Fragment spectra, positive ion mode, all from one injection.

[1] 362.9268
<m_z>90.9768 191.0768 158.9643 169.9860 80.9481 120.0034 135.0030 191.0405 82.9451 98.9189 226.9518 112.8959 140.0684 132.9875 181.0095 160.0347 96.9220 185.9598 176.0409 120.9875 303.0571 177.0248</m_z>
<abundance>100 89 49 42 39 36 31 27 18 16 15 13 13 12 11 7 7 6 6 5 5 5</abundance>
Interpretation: Reads as inorganic or metal-containing ion. Confidence 0.80. tR 15 s.

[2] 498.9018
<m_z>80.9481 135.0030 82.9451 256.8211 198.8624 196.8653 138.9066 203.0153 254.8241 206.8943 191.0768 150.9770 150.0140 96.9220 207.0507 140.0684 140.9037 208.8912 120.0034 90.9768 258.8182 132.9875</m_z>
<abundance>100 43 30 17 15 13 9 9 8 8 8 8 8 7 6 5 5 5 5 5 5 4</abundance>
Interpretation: Reads as inorganic or metal-containing ion. Confidence 0.80. tR 15 s.

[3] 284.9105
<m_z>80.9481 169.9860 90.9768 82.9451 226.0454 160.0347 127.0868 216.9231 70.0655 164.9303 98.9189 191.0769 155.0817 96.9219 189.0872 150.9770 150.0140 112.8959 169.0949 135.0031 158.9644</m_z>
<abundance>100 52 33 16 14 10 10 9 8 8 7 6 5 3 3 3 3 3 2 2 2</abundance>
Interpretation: By mass alone: 70.0655 C4H8N+. tR 15 s.

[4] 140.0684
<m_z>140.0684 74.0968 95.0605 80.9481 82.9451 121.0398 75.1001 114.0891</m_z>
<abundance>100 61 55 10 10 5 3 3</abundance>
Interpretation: Tentative composition C5H11NNaO2+. May be an in-source fragment. Much of the strong signal is not assigned to this ion. tR 15 s.

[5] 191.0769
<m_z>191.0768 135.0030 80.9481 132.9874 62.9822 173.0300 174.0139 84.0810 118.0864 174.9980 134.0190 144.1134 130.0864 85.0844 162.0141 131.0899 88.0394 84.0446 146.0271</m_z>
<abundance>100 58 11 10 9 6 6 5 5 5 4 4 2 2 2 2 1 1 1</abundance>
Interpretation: Not annotated. tR 16 s.

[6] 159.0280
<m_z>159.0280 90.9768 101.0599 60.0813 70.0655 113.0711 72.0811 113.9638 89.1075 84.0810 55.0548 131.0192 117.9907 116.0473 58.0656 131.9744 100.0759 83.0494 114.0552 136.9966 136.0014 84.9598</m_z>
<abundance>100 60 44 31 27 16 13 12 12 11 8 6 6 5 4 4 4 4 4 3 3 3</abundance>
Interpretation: Reads as inorganic or metal-containing ion. A better scan would help confirm this. Confidence 0.78. tR 17 s.

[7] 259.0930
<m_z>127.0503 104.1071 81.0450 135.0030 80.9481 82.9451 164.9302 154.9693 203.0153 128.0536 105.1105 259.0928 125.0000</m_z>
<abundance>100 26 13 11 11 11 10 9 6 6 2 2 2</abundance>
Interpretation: C10H15N2O6+; most likely C10H14N2O6 as [M+H]+. No structure assigned. A better scan would help confirm this. Confidence 0.71. tR 18 s.
Assigned peaks: 81.0450 C4H5N2+ | 127.0503 C5H7N2O2+ | 135.0030 C2H3N2O5+ | 259.0928 C10H15N2O6+ precursor

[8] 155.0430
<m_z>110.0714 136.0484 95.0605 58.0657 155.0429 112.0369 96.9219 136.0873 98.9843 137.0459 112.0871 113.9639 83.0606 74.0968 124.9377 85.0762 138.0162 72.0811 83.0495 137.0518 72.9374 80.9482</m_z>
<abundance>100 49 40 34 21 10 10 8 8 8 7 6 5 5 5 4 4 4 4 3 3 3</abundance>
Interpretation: Tentative composition C4H8N2NaO3+. This spectrum alone may not be enough to confirm it. Much of the strong signal is not assigned to this ion. tR 18 s.

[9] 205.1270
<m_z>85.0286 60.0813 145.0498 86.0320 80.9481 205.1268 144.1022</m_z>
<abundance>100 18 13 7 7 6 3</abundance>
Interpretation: Ion formula C9H18NO4+; adduct and structure open. What was isolated is the M+1 isotope of that ion. Confidence 0.97. tR 18 s.

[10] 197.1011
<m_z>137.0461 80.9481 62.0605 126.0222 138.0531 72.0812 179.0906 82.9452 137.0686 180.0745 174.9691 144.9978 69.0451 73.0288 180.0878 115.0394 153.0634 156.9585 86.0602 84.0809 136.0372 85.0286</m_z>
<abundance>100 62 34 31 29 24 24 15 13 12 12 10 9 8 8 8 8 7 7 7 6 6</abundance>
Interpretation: Ion formula C6H14N4NaO2+; adduct and structure open. A better scan would help confirm this. tR 19 s.

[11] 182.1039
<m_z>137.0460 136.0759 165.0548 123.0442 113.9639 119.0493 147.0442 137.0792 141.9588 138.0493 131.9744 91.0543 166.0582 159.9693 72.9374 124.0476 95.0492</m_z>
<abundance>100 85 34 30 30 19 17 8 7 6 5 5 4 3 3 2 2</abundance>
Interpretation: Precursor loses C2H7N to 137.0460. By mass alone: 137.0460 C5H5N4O+, 136.0759 C8H10NO+, 123.0442 C7H7O2+. tR 19 s.

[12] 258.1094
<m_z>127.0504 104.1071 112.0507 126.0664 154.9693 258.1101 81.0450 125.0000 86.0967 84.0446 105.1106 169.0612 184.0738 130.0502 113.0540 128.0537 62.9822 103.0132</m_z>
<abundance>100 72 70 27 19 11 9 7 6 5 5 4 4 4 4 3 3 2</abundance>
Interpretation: Formula candidates: C10H16N3O5+ 0.30. Precursor loses C5H8O4 to 126.0664, C6H10O4 to 112.0507. By mass alone: 127.0504 C5H7N2O2+, 126.0664 C5H8N3O+, 112.0507 C4H6N3O+, 104.1071 C5H14NO+, 86.0967 C5H12N+, 84.0446 C4H6NO+, 81.0450 C4H5N2+. tR 21 s.

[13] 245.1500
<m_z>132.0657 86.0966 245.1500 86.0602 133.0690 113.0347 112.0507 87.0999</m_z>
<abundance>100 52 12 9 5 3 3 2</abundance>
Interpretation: Likely CC(C)CC(N)C(=O)N1CC(O)CC1C(=O)O or a close isomer (C11H20N2O4, [M+H]+). Confidence 0.70. tR 22 s.
Assigned peaks: 86.0602 C4H8NO+ | 86.0966 C5H12N+ | 132.0657 C5H10NO3+ | 245.1500 C11H21N2O4+ precursor
Structure candidates for C11H20N2O4 [M+H]+, most likely first: CC(C)CC(N)C(=O)N1CC(O)CC1C(=O)O 0.70 | isoleucyl-hydroxyproline, CCC(C)C(N)C(=O)N1CC(O)CC1C(=O)O 0.13 | other 0.17

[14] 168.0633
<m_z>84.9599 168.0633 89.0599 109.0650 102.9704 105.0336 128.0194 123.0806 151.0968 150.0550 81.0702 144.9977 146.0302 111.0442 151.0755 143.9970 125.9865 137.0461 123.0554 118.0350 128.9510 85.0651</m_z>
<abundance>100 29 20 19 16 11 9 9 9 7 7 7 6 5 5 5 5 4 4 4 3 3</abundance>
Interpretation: Ion formula C6H11NNaO3+; adduct and structure open. Another ion of the same compound would help confirm this. Much of the strong signal is not assigned to this ion. tR 24 s.

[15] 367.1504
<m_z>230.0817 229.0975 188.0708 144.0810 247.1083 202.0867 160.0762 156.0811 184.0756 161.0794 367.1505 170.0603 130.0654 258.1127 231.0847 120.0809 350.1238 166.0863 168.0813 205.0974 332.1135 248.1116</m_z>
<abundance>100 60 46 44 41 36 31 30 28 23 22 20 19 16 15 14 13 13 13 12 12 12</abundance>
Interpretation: Likely 1-beta-D-Glucopyranosyl-L-tryptophan, NC(Cc1cn(C2OC(CO)C(O)C(O)C2O)c2ccccc12)C(=O)O or a close isomer (C17H22N2O7, [M+H]+). Confidence 0.73. tR 28 s.
Assigned peaks: 120.0809 C8H10N+ | 130.0654 C9H8N+ | 144.0810 C10H10N+ | 156.0811 C11H10N+ | 160.0762 C10H10NO+ | 166.0863 C9H12NO2+ | 168.0813 C12H10N+ | 170.0603 C11H8NO+ | 184.0756 C12H10NO+ | 188.0708 C11H10NO2+ | 202.0867 C12H12NO2+ | 205.0974 C11H13N2O2+ | 229.0975 C13H13N2O2+ | 230.0817 C13H12NO3+ | 247.1083 C13H15N2O3+ | 258.1127 C15H16NO3+ | 332.1135 C17H18NO6+ | 350.1238 C17H20NO7+ | 367.1505 C17H23N2O7+ precursor
Structure candidates for C17H22N2O7 [M+H]+, most likely first: Tryptophan 2-C-mannoside, NC(Cc1c(C2OC(CO)C(O)C(O)C2O)[nH]c2ccccc12)C(=O)O 0.30 | O=C(O)C1Cc2c([nH]c3ccccc23)C(C(O)C(O)C(O)C(O)CO)N1 0.12 | 1-beta-D-Glucopyranosyl-L-tryptophan, NC(Cc1cn(C2OC(CO)C(O)C(O)C2O)c2ccccc12)C(=O)O 0.10 | other 0.48

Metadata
Sample origin: Mus musculus
Acquired on: Q Exactive
Method: C18 positive mode DDA Q Exactive
Material: serum
Study: Maternal Infant Mouse Antibiotics
Tags: antibiotics, milk
